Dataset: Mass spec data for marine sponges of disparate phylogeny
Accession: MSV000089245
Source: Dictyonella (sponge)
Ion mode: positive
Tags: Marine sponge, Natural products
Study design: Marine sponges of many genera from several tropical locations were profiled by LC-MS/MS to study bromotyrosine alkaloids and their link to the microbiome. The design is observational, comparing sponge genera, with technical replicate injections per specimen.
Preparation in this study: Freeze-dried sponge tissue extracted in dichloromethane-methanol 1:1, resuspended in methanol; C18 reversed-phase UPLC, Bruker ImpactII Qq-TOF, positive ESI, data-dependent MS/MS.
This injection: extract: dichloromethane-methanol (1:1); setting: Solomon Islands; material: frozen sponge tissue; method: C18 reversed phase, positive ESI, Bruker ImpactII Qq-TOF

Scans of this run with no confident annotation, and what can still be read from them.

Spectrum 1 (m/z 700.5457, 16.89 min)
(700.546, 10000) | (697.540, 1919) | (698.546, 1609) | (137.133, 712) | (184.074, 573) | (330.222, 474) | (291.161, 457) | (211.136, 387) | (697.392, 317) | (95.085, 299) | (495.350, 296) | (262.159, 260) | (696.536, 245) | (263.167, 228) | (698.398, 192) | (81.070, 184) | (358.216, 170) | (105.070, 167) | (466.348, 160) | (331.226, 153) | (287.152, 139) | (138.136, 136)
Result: By mass alone: 105.070 C8H9+, 95.085 C7H11+, 81.070 C6H9+.

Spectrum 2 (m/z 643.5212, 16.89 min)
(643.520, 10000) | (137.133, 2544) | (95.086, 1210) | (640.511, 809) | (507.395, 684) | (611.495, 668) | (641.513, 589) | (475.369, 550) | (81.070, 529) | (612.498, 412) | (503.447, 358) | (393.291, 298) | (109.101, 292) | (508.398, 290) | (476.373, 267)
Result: C43H67N2O2+; most likely C43H66N2O2 as [M+H]+. No structure assigned. Class: Prenol lipids. Estimated probability 0.85.
Annotated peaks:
- 81.070 C6H9+
- 95.086 C7H11+
- 109.101 C8H13+
- 393.291 C26H37N2O+
- 475.369 C32H47N2O+
- 507.395 C33H51N2O2+
- 611.495 C42H63N2O+ (CH4O lost)

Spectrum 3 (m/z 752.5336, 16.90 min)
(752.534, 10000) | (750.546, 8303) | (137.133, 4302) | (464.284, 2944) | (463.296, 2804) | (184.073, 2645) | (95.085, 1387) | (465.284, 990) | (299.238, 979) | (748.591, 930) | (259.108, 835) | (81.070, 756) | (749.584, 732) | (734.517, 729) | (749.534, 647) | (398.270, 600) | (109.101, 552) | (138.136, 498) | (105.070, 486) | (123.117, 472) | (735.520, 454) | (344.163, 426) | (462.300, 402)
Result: By mass alone: 109.101 C8H13+, 105.070 C8H9+, 95.085 C7H11+, 81.070 C6H9+.

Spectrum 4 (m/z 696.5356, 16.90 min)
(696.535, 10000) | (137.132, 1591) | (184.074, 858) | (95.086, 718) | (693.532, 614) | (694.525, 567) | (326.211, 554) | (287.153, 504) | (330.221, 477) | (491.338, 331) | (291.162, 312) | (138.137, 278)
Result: By mass alone: 95.086 C7H11+.

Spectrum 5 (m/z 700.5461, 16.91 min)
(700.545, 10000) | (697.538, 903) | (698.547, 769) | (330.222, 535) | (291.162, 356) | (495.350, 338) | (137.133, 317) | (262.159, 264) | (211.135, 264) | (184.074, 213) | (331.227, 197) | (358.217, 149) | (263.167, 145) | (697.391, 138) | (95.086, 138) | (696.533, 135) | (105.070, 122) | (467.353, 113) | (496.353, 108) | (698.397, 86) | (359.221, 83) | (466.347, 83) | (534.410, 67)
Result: By mass alone: 105.070 C8H9+, 95.086 C7H11+.

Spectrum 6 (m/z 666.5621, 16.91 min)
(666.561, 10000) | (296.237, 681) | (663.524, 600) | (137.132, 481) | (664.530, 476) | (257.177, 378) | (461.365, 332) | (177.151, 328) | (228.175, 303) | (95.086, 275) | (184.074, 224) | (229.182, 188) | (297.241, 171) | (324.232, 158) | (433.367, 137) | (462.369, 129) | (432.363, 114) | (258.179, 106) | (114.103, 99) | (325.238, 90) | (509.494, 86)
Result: By mass alone: 95.086 C7H11+.

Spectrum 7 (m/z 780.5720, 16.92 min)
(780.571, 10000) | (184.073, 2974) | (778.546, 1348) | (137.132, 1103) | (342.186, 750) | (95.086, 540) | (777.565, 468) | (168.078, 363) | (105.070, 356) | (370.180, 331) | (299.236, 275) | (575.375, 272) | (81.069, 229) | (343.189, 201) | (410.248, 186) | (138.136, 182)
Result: By mass alone: 105.070 C8H9+, 95.086 C7H11+.

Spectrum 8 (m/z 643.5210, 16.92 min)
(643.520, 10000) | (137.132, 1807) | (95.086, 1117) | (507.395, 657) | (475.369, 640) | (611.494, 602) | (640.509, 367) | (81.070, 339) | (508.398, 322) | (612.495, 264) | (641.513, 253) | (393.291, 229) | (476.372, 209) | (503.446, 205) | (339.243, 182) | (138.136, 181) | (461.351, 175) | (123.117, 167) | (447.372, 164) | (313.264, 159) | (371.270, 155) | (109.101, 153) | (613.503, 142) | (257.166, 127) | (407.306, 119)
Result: C43H67N2O2+; most likely C43H66N2O2 as [M+H]+. No structure assigned. Class: Prenol lipids. Estimated probability 0.85.
Annotated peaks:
- 81.070 C6H9+
- 95.086 C7H11+
- 109.101 C8H13+
- 257.166 C16H21N2O+
- 313.264 C21H33N2+
- 339.243 C22H31N2O+
- 371.270 C23H35N2O2+
- 393.291 C26H37N2O+
- 407.306 C27H39N2O+
- 447.372 C31H47N2+
- 461.351 C31H45N2O+
- 475.369 C32H47N2O+
- 507.395 C33H51N2O2+
- 611.494 C42H63N2O+ (CH4O lost)

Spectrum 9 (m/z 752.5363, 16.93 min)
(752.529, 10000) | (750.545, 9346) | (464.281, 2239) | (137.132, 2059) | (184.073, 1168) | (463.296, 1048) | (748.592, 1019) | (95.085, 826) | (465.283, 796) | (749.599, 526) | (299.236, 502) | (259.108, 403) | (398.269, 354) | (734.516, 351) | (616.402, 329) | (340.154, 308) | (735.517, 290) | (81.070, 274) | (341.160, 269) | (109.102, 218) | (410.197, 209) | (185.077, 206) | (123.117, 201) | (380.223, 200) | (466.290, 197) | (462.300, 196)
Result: By mass alone: 95.085 C7H11+.

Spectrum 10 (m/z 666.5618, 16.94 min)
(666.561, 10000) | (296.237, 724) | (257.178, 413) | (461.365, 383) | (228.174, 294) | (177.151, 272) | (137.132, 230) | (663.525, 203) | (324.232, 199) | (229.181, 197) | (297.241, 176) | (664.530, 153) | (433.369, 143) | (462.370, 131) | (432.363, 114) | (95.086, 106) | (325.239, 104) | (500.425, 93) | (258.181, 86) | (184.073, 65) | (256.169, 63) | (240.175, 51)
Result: By mass alone: 95.086 C7H11+.

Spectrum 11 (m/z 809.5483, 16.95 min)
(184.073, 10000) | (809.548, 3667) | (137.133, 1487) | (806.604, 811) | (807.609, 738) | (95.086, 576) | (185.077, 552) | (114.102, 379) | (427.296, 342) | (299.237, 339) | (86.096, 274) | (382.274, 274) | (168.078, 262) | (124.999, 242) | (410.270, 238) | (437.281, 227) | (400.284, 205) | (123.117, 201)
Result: By mass alone: 95.086 C7H11+.

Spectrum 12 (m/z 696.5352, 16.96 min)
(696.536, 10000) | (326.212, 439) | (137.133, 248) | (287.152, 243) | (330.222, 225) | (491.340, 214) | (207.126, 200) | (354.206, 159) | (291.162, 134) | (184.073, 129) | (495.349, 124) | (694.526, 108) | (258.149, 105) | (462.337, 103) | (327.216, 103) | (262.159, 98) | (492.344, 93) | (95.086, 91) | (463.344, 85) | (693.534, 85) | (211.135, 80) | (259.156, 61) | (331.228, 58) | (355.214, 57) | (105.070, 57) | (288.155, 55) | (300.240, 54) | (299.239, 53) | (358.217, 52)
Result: By mass alone: 105.070 C8H9+, 95.086 C7H11+.

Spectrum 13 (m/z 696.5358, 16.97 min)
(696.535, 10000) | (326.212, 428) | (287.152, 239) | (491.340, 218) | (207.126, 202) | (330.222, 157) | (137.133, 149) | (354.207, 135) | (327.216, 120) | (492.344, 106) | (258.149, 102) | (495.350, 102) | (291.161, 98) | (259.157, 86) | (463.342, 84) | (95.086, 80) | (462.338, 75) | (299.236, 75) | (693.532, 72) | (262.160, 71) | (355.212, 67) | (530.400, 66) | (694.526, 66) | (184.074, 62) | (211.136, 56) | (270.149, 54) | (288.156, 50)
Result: By mass alone: 95.086 C7H11+. Tentative formulas, best first: C47H70NO3+ (91% of fragment height).

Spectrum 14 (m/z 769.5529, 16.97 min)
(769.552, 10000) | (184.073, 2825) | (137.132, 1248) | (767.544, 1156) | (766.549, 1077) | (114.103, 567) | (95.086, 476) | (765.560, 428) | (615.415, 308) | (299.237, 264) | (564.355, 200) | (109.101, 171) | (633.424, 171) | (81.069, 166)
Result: By mass alone: 95.086 C7H11+.

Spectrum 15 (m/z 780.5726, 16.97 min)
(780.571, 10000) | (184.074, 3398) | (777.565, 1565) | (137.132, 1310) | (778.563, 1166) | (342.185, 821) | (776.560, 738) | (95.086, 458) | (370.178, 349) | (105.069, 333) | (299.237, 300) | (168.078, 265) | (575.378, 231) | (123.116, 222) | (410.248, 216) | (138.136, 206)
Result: By mass alone: 95.086 C7H11+.

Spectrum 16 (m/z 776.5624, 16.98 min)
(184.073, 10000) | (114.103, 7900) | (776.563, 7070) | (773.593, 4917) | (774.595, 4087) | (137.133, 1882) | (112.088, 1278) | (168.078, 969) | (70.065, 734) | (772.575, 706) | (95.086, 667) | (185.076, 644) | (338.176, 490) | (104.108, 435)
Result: Ion formula probably C45H79NO7P+. A better scan would help confirm this.
